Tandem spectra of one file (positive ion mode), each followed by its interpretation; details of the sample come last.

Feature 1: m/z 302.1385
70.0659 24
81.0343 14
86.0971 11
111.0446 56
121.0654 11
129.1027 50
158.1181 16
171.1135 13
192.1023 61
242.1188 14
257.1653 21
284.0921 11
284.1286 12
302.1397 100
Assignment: Best ion formula, uncertain: C17H20NO4+. Estimated probability 0.82. Retention 6.7 min.
Annotated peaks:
- 302.1397: precursor
- 284.1286: C17H18NO3+
- 242.1188: C15H16NO2+
- 192.1023: C11H14NO2+
- 121.0654: C8H9O+
- 111.0446: C6H7O2+
- 86.0971: C5H12N+
- 81.0343: C5H5O+
- 70.0659: C4H8N+

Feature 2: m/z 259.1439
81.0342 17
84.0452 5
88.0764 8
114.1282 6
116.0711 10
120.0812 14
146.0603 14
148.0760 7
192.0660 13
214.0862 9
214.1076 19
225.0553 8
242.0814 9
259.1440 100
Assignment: Best ion formula, uncertain: C15H19N2O2+. May be an in-source fragment. Estimated probability 0.86. Retention 6.7 min.
Annotated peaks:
- 259.1440: precursor
- 148.0760: C9H10NO+
- 146.0603: C9H8NO+
- 120.0812: C8H10N+
- 116.0711: C5H10NO2+
- 88.0764: C4H10NO+
- 84.0452: C4H6NO+
- 81.0342: C5H5O+

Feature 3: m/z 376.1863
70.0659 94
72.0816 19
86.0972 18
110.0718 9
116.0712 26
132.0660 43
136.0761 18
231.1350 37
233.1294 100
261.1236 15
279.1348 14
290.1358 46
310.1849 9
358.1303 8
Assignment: [M+H]+ of C19H25N3O5; a weak lead is Pro-Tyr-Pro, O=C(NC(Cc1ccc(O)cc1)C(=O)N1CCCC1C(=O)O)C1CCCN1 or something close to it. Estimated probability 0.52. Retention 6.7 min.
Chance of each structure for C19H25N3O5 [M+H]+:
- Pro-Tyr-Pro, O=C(NC(Cc1ccc(O)cc1)C(=O)N1CCCC1C(=O)O)C1CCCN1 (0.17)
- not listed (0.83)
Annotated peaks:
- 279.1348: C14H19N2O4+
- 261.1236: C14H17N2O3+
- 233.1294: C13H17N2O2+
- 231.1350: C10H19N2O4+
- 136.0761: C8H10NO+
- 132.0660: C5H10NO3+
- 116.0712: C5H10NO2+
- 110.0718: C5H8N3+
- 86.0972: C5H12N+
- 72.0816: C4H10N+
- 70.0659: C4H8N+

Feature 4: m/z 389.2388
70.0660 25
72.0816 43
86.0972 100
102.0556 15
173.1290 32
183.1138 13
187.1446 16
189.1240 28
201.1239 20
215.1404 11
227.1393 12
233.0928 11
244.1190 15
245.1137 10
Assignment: Best ion formula, uncertain: C17H33N4O6+. Estimated probability 0.57. Retention 6.7 min.
Chance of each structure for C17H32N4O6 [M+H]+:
- CCC(C)C(NC(=O)C(N)CO)C(=O)NC(C(=O)NC(C)C(=O)O)C(C)C (0.13)
- not listed (0.87)
Annotated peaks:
- 245.1137: C10H17N2O5+
- 244.1190: C11H18NO5+
- 227.1393: C11H19N2O3+
- 215.1404: C10H19N2O3+
- 201.1239: C9H17N2O3+
- 189.1240: C8H17N2O3+
- 187.1446: C9H19N2O2+
- 183.1138: C9H15N2O2+
- 173.1290: C8H17N2O2+
- 102.0556: C4H8NO2+
- 86.0972: C5H12N+
- 72.0816: C4H10N+
- 70.0660: C4H8N+

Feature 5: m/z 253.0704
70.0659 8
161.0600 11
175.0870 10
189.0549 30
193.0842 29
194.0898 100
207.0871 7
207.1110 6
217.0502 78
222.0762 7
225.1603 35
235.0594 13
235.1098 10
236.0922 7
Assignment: Likely formula C12H12O6 ([M+H]+, ion C12H13O6+). Retention 6.7 min.

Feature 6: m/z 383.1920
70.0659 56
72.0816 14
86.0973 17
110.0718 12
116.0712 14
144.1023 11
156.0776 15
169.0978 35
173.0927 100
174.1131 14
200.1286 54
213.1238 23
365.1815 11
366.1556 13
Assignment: Tentative formulas, best first: C17H27N4O6+ 0.80. Top candidate: [M+H]+ of C17H26N4O6. If C17H27N4O6+: fragment formulas: 213.1238 C10H17N2O3+, 200.1286 C10H18NO3+, 174.1131 C8H16NO3+, 173.0927 C7H13N2O3+, 169.0978 C8H13N2O2+, 156.0776 C6H10N3O2+, 144.1023 C7H14NO2+, 116.0712 C5H10NO2+, 110.0718 C5H8N3+, 86.0973 C5H12N+, 72.0816 C4H10N+, 70.0659 C4H8N+. Retention 6.7 min.

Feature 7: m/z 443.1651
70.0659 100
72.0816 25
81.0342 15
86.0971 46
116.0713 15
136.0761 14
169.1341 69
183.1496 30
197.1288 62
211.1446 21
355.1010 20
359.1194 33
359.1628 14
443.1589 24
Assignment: Low-mass fragments fit 169.1341 C9H17N2O+, 136.0761 C8H10NO+, 116.0713 C5H10NO2+, 86.0971 C5H12N+, 81.0342 C5H5O+, 72.0816 C4H10N+, 70.0659 C4H8N+. Commonly read as 86.0971 (leucine or isoleucine immonium), 70.0659 (proline immonium), though other structures fit. Tentative formulas, best first: C19H27N2O10+ 0.39. Retention 6.7 min.

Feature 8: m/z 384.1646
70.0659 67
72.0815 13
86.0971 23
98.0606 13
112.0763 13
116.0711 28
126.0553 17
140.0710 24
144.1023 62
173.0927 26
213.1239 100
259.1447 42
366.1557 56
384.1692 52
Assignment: Best ion formula, uncertain: C18H26NO8+. This ion alone may not settle the call. Estimated probability 0.58. Retention 6.7 min.
Annotated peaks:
- 384.1692: precursor
- 366.1557: C18H24NO7+
- 144.1023: C7H14NO2+
- 140.0710: C7H10NO2+
- 126.0553: C6H8NO2+
- 116.0711: C5H10NO2+
- 112.0763: C6H10NO+
- 98.0606: C5H8NO+
- 86.0971: C5H12N+
- 72.0815: C4H10N+
- 70.0659: C4H8N+

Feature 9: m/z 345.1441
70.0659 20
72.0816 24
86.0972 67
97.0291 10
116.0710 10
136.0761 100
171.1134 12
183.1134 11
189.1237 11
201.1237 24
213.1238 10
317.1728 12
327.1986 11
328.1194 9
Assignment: Best ion formula, uncertain: C18H21N2O5+. Estimated probability 0.81. Retention 6.7 min.
Annotated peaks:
- 328.1194: C18H18NO5+
- 213.1238: C10H17N2O3+
- 183.1134: C9H15N2O2+
- 171.1134: C8H15N2O2+
- 136.0761: C8H10NO+
- 116.0710: C5H10NO2+
- 97.0291: C5H5O2+
- 86.0972: C5H12N+
- 72.0816: C4H10N+
- 70.0659: C4H8N+

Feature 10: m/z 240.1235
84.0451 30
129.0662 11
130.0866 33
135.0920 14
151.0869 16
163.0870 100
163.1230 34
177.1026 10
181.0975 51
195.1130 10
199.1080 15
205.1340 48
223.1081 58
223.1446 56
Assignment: Best ion formula, uncertain: C12H18NO4+. A better scan would help confirm this. Much of the strong signal is not assigned to this ion. Retention 6.7 min.

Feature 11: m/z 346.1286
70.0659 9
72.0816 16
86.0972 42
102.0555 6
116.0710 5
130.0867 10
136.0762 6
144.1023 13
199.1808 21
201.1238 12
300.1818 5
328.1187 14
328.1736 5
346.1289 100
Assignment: Best ion formula, uncertain: C18H20NO6+. This ion alone may not settle the call. Estimated probability 0.55. Retention 6.7 min.
Annotated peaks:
- 346.1289: precursor
- 328.1187: C18H18NO5+
- 144.1023: C7H14NO2+
- 136.0762: C8H10NO+
- 130.0867: C6H12NO2+
- 116.0710: C5H10NO2+
- 102.0555: C4H8NO2+
- 86.0972: C5H12N+
- 72.0816: C4H10N+
- 70.0659: C4H8N+

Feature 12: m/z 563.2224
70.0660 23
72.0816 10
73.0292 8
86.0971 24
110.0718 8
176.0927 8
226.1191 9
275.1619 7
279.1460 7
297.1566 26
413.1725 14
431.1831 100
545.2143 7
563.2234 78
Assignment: Precursor loses C5H8O4 to 431.1831. Low-mass fragments fit 110.0718 C5H8N3+, 86.0971 C5H12N+, 73.0292 C3H5O2+. Commonly read as 86.0971 (leucine or isoleucine immonium), though other structures fit. Retention 6.7 min.

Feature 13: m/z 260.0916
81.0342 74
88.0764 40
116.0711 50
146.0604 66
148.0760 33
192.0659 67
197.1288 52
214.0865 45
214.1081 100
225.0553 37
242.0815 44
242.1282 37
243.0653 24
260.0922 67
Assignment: Likely formula C14H13NO4 ([M+H]+, ion C14H14NO4+). Estimated probability 0.84. Retention 6.7 min.
Annotated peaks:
- 260.0922: precursor
- 243.0653: C14H11O4+
- 242.0815: C14H12NO3+
- 225.0553: C14H9O3+
- 214.0865: C13H12NO2+
- 192.0659: C10H10NO3+
- 148.0760: C9H10NO+
- 146.0604: C9H8NO+
- 81.0342: C5H5O+

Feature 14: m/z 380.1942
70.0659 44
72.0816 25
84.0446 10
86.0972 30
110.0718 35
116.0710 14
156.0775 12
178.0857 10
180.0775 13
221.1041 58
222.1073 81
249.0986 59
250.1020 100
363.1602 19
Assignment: Low-mass fragments fit 156.0775 C6H10N3O2+, 116.0710 C5H10NO2+, 110.0718 C5H8N3+, 86.0972 C5H12N+, 84.0446 C4H6NO+, 72.0816 C4H10N+, 70.0659 C4H8N+. Commonly read as 110.0718 (histidine immonium), 86.0972 (leucine or isoleucine immonium), 70.0659 (proline immonium), though other structures fit. Retention 6.7 min.

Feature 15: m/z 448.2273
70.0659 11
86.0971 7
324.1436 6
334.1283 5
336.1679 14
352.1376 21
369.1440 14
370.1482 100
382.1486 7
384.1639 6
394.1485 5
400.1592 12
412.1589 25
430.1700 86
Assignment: The ion is C22H31N4O6+. What was isolated is the M+1 isotope of that ion. Retention 6.7 min.

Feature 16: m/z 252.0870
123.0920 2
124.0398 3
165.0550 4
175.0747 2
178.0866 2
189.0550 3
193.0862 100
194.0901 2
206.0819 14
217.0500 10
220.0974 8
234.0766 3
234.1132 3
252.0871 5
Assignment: Best ion formula, uncertain: C12H14NO5+. A better scan would help confirm this. Estimated probability 0.89. Retention 6.7 min.
Annotated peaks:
- 252.0871: precursor
- 217.0500: C12H9O4+
- 206.0819: C11H12NO3+
- 193.0862: C11H13O3+

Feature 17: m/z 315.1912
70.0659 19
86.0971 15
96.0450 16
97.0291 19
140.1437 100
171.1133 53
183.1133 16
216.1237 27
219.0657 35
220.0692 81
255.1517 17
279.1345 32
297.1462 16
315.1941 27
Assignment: Low-mass fragments fit 171.1133 C8H15N2O2+, 140.1437 C9H18N+, 97.0291 C5H5O2+, 96.0450 C5H6NO+, 86.0971 C5H12N+, 70.0659 C4H8N+. Commonly read as 86.0971 (leucine or isoleucine immonium), 70.0659 (proline immonium), though other structures fit. Retention 6.7 min.

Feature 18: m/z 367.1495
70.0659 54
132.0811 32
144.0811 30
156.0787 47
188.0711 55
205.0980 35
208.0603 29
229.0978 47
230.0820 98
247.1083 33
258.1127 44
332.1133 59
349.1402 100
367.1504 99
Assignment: [M+H]+ of C17H22N2O7; probably 1-beta-D-Glucopyranosyl-L-tryptophan, NC(Cc1cn(C2OC(CO)C(O)C(O)C2O)c2ccccc12)C(=O)O or a near isomer. Estimated probability 0.71. Retention 6.7 min.
Chance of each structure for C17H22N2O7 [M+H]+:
- Tryptophan 2-C-mannoside, NC(Cc1c(C2OC(CO)C(O)C(O)C2O)[nH]c2ccccc12)C(=O)O (0.05)
- 1-beta-D-Glucopyranosyl-L-tryptophan, NC(Cc1cn(C2OC(CO)C(O)C(O)C2O)c2ccccc12)C(=O)O (0.05)
- not listed (0.90)
Annotated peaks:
- 367.1504: precursor
- 349.1402: C17H21N2O6+
- 332.1133: C17H18NO6+
- 258.1127: C15H16NO3+
- 247.1083: C13H15N2O3+
- 230.0820: C13H12NO3+
- 229.0978: C13H13N2O2+
- 208.0603: C10H10NO4+
- 205.0980: C11H13N2O2+
- 188.0711: C11H10NO2+
- 144.0811: C10H10N+
- 132.0811: C9H10N+
- 70.0659: C4H8N+

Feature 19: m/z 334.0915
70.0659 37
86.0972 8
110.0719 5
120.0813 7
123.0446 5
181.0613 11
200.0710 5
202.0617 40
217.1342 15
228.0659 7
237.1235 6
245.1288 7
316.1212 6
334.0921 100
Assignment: Likely metal adduct ion. Estimated probability 0.57. Retention 6.7 min.

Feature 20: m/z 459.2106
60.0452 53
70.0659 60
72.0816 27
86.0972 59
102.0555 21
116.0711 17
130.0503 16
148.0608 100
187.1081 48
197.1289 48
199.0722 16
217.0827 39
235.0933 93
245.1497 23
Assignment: Low-mass fragments fit 130.0503 C5H8NO3+, 116.0711 C5H10NO2+, 102.0555 C4H8NO2+, 86.0972 C5H12N+, 72.0816 C4H10N+, 70.0659 C4H8N+. Commonly read as 86.0972 (leucine or isoleucine immonium), 70.0659 (proline immonium), though other structures fit. Retention 6.7 min.

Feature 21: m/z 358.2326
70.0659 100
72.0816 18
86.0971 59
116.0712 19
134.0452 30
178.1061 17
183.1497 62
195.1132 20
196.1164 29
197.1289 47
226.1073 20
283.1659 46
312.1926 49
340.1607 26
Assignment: Precursor loses C2H6O to 312.1926. Low-mass fragments fit 116.0712 C5H10NO2+, 86.0971 C5H12N+, 72.0816 C4H10N+, 70.0659 C4H8N+. Commonly read as 86.0971 (leucine or isoleucine immonium), 70.0659 (proline immonium), though other structures fit. Retention 6.7 min.

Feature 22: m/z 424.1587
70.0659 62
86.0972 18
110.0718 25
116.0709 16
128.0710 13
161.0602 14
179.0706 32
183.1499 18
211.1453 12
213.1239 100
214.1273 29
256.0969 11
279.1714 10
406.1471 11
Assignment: Low-mass fragments fit 128.0710 C6H10NO2+, 116.0709 C5H10NO2+, 110.0718 C5H8N3+, 86.0972 C5H12N+, 70.0659 C4H8N+. Commonly read as 110.0718 (histidine immonium), 86.0972 (leucine or isoleucine immonium), 70.0659 (proline immonium), though other structures fit. Tentative formulas, best first: C14H27N5O8P+ 0.15. Retention 6.7 min.

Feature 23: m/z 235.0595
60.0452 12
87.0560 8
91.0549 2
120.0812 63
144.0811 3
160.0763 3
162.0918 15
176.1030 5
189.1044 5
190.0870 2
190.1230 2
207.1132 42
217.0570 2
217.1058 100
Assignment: Low-mass fragments fit 87.0560 C3H7N2O+. Retention 6.7 min.

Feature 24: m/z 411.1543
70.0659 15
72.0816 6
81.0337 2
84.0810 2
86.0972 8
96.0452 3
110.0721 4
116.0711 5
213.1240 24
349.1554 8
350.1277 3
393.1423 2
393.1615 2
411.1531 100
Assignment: Low-mass fragments fit 116.0711 C5H10NO2+, 110.0721 C5H8N3+, 96.0452 C5H6NO+, 86.0972 C5H12N+, 84.0810 C5H10N+, 81.0337 C5H5O+, 72.0816 C4H10N+, 70.0659 C4H8N+. Commonly read as 86.0972 (leucine or isoleucine immonium), 70.0659 (proline immonium), though other structures fit. Tentative formulas, best first: C14H27N4O8S+ 0.42. Retention 6.8 min.

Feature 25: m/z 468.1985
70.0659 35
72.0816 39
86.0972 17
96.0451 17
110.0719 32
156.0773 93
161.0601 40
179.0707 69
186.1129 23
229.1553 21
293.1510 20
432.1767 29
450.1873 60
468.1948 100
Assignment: Low-mass fragments fit 156.0773 C6H10N3O2+, 110.0719 C5H8N3+, 96.0451 C5H6NO+, 86.0972 C5H12N+, 72.0816 C4H10N+, 70.0659 C4H8N+. Commonly read as 110.0719 (histidine immonium), 86.0972 (leucine or isoleucine immonium), 70.0659 (proline immonium), though other structures fit. Retention 6.8 min.

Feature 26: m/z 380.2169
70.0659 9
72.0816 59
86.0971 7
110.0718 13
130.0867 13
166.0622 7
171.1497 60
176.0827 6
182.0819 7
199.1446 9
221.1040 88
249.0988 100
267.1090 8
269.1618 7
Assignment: Low-mass fragments fit 171.1497 C9H19N2O+, 130.0867 C6H12NO2+, 110.0718 C5H8N3+, 86.0971 C5H12N+, 72.0816 C4H10N+, 70.0659 C4H8N+. Retention 6.8 min.

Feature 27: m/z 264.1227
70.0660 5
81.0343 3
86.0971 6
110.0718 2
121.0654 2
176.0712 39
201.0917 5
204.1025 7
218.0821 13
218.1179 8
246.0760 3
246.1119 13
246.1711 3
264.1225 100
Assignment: Precursor loses CH2O2 to 218.1179, C2H6O to 218.0821, C2H4O2 to 204.1025. Low-mass fragments fit 121.0654 C8H9O+, 110.0718 C5H8N3+, 86.0971 C5H12N+, 81.0343 C5H5O+. Commonly read as 86.0971 (leucine or isoleucine immonium), though other structures fit. Retention 6.8 min.

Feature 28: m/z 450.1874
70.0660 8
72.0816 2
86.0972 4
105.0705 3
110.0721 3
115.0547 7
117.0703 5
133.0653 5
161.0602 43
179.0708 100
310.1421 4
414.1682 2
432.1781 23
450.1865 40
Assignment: Likely formula C21H27N3O8 ([M+H]+, ion C21H28N3O8+). A better scan would help confirm this. Estimated probability 0.82. Retention 6.8 min.
Annotated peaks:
- 450.1865: precursor
- 432.1781: C21H26N3O7+
- 179.0708: C10H11O3+
- 161.0602: C10H9O2+
- 133.0653: C9H9O+
- 117.0703: C9H9+
- 115.0547: C9H7+
- 70.0660: C4H8N+

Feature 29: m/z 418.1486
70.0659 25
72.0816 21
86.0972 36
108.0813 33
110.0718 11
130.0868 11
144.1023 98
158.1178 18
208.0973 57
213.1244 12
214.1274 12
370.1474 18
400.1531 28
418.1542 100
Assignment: Precursor loses CH4S to 370.1474. Low-mass fragments fit 158.1178 C8H16NO2+, 144.1023 C7H14NO2+, 130.0868 C6H12NO2+, 110.0718 C5H8N3+, 108.0813 C7H10N+, 86.0972 C5H12N+, 70.0659 C4H8N+. Commonly read as 86.0972 (leucine or isoleucine immonium), 70.0659 (proline immonium), though other structures fit. Retention 6.8 min.

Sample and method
Source given for the study: cereal vinegar sediment (food)
Mass spectrometer: Q Exactive HF-X
Extract: 80% methanol
Method: positive mode, HSS T3, Q Exactive HF-X
Material: cereal vinegar sediment
Title: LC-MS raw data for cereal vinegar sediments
Keywords: cereal vinegar sediment, LC-MS
Repository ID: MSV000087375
